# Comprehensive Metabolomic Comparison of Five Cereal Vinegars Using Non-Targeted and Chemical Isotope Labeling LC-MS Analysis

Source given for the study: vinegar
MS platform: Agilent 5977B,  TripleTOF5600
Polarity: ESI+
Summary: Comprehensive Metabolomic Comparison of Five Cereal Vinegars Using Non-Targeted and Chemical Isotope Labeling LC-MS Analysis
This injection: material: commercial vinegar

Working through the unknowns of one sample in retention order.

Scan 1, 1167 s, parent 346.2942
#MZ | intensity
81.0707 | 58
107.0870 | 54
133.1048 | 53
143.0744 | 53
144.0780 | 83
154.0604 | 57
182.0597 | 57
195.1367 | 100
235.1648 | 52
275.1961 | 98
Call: Fragments with one fitting formula: 81.0707 C6H9+. No confident formula. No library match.

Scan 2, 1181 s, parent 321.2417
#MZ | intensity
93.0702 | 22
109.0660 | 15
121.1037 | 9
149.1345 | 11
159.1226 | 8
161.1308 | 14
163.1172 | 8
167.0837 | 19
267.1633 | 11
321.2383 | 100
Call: Fragments with one fitting formula: 109.0660 C7H9O+, 93.0702 C7H9+. No confident formula. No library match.

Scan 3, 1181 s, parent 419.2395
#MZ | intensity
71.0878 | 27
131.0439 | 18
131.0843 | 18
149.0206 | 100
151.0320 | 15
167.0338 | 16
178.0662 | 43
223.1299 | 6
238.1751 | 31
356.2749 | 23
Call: Tentative composition C22H36NaO6+.

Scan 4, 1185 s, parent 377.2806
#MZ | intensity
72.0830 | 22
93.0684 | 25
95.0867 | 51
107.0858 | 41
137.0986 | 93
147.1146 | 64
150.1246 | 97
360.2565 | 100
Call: Losses from the precursor: NH3 to 360.2565. Fragments with one fitting formula: 107.0858 C8H11+, 95.0867 C7H11+. No confident formula. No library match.

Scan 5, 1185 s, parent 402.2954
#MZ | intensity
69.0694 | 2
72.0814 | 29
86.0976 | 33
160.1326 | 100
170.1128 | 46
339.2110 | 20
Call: Fragments with one fitting formula: 86.0976 C5H12N+, 72.0814 C4H10N+. No confident formula. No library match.

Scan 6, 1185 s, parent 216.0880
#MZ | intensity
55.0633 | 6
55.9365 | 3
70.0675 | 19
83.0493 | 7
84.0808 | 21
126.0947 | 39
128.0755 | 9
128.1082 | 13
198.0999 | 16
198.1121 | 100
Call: Fragments with one fitting formula: 128.1082 C7H14NO+, 84.0808 C5H10N+. No confident formula. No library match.

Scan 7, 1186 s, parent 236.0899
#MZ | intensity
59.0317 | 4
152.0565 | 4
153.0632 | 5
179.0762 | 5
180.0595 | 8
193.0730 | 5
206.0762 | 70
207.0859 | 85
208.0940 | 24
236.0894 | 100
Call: Tentative composition C15H11N2O+. The selected precursor is its M+1 isotope peak.

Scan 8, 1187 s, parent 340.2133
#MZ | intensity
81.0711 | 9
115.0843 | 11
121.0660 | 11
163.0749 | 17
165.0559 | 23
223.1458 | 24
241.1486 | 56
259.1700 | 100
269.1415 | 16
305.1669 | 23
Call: Fragments with one fitting formula: 121.0660 C8H9O+, 81.0711 C6H9+. No confident formula. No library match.

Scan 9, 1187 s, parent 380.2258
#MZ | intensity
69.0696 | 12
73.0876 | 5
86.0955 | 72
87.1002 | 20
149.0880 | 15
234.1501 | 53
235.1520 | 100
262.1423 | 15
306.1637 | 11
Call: Likely formula C20H30N2O5 ([M+H]+, ion C20H31N2O5+). Likely class: Carboxylic acids and derivatives. The selected precursor is its M+1 isotope peak.

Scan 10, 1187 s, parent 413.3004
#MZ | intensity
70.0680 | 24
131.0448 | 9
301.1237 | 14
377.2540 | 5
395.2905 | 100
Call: Losses from the precursor: H2O to 395.2905. Tentative formulas, best first: C22H41N2O5+ (score 0.87, explains 64%). If right, neutral C22H40N2O5, [M+H]+. Assuming C22H41N2O5+: peaks explained: 395.2905 C22H39N2O4+, 131.0448 C4H7N2O3+. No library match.

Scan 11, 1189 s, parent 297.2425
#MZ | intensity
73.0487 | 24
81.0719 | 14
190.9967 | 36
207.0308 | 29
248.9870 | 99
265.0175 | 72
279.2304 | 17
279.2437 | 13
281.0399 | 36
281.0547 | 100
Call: Likely siloxane background ion.

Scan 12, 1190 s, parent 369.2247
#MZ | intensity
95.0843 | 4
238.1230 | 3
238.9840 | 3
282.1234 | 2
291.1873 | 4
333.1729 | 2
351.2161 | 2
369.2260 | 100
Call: Tentatively Sorbitan monolaurate, CCCCCCCCCCCC(=O)OCC(O)C1OCC(O)C1O or a related isomer (C18H34O6, [M+Na]+).

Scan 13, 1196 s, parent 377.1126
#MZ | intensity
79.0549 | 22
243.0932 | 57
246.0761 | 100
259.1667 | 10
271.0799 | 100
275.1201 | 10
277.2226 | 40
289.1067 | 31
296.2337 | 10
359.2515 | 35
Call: Fragments with one fitting formula: 79.0549 C6H7+. Tentative formulas, best first: C19H19F2N2O2S+ (score 0.30, explains 70%). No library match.

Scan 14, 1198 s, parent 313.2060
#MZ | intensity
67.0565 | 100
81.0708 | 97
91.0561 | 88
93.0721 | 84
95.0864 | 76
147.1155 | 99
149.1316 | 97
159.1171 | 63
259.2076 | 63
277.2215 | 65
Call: Fragments with one fitting formula: 95.0864 C7H11+, 81.0708 C6H9+. No confident formula. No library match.

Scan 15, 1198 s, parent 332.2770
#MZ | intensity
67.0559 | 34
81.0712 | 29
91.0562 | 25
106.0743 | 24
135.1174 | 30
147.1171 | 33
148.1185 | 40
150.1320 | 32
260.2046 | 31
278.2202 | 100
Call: Tentative composition C18H38NO4+. The call may need more than this one scan. Much of the strong signal is not assigned to this ion.

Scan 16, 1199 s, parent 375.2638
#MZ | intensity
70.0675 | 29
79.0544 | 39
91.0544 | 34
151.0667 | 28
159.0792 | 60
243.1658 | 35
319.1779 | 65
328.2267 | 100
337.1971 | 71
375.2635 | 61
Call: Tentative composition C22H35N2O3+.

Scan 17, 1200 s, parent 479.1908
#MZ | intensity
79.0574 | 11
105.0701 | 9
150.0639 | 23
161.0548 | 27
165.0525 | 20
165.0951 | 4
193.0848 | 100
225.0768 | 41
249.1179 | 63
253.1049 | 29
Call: Fragments with one fitting formula: 105.0701 C8H9+. Tentative formulas, best first: C25H27N4O6+ (score 0.09, explains 91%). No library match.

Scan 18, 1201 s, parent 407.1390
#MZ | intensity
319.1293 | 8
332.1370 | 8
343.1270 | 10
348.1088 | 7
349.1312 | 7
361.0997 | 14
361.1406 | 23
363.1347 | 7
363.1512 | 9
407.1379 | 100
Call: Losses from the precursor: CO2 to 363.1512, C2H6O to 361.0997. No confident formula. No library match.

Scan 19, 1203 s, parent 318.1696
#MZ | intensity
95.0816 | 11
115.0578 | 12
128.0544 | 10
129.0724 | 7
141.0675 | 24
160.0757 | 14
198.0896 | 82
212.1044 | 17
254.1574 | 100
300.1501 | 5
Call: Tentative composition C18H24NO4+. Much of the strong signal is not assigned to this ion.

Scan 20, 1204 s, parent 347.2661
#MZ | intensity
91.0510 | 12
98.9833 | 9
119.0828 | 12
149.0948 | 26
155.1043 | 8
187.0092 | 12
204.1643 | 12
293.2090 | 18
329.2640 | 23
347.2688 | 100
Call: No confident formula. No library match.

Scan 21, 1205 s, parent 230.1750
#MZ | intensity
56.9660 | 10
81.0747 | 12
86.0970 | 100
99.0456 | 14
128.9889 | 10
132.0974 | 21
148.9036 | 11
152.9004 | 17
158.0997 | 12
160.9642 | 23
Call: Likely formula C12H23NO3 ([M+H]+, ion C12H24NO3+). Much of the strong signal is not assigned to this ion.

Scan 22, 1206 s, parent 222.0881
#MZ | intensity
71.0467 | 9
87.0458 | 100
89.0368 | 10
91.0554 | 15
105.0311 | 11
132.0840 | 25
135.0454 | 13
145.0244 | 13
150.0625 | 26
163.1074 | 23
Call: Fragments with one fitting formula: 91.0554 C7H7+. No confident formula. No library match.

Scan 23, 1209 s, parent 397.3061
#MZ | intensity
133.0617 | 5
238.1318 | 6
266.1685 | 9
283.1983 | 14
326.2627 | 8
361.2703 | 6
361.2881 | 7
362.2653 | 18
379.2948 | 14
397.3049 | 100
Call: Tentative composition C22H41N2O4+.

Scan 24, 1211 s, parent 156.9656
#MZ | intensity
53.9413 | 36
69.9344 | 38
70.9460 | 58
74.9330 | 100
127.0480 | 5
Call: Likely inorganic or metal-containing ion.

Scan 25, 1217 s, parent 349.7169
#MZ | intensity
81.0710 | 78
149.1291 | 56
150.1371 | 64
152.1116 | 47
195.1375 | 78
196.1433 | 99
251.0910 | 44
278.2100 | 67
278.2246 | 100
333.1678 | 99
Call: Fragments with one fitting formula: 81.0710 C6H9+. No confident formula. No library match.

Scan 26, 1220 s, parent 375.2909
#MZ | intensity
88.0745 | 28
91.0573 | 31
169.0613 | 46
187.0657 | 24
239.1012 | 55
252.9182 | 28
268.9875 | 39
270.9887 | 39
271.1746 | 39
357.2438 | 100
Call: No confident formula. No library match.

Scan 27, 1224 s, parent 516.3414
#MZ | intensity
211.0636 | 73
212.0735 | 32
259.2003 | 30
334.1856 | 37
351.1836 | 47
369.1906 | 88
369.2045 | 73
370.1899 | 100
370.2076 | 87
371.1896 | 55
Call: No confident formula. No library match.

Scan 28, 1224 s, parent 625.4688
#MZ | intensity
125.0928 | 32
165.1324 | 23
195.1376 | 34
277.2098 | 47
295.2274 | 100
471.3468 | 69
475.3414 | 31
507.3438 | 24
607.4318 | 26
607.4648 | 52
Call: No confident formula. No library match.

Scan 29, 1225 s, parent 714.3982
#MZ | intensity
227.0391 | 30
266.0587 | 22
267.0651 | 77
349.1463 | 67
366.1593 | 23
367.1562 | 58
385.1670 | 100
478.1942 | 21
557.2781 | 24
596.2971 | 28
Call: Tentative formulas, best first: C36H61NO11P+ (score 0.28, explains 100%). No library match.

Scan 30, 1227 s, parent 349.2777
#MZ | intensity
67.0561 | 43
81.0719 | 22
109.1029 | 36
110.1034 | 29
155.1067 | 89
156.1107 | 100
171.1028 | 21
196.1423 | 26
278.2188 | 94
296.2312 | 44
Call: No confident formula. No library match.

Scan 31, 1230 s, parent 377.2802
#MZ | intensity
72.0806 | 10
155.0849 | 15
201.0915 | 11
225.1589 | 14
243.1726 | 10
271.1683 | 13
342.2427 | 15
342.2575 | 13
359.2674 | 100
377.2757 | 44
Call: Tentative composition C22H37N2O3+.
Peak formulas, by exact mass: 72.0806 C4H10N+; 155.0849 C12H11+; 201.0915 C13H13O2+ (loss of C9H24N2O); 225.1589 C12H21N2O2+ (loss of C10H16O); 342.2427 C22H32NO2+ (loss of H2O + NH3); 359.2674 C22H35N2O2+ (loss of H2O)

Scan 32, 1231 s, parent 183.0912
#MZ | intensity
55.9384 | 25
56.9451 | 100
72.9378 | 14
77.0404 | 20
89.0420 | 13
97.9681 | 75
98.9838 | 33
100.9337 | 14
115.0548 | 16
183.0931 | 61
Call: Tentative composition C12H11N2+. The call may need more than this one scan. Much of the strong signal is not assigned to this ion.

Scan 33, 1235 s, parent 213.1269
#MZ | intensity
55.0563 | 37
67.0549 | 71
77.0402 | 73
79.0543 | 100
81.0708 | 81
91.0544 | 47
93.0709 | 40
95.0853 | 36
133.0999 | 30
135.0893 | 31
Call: Fragments with one fitting formula: 95.0853 C7H11+, 93.0709 C7H9+, 91.0544 C7H7+, 81.0708 C6H9+, 79.0543 C6H7+, 67.0549 C5H7+. No confident formula. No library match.

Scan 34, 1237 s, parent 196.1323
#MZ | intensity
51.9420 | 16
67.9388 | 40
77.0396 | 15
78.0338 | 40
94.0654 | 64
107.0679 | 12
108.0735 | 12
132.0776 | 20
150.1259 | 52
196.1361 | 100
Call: Fragments with one fitting formula: 94.0654 C6H8N+, 78.0338 C5H4N+, 77.0396 C6H5+. No confident formula. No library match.
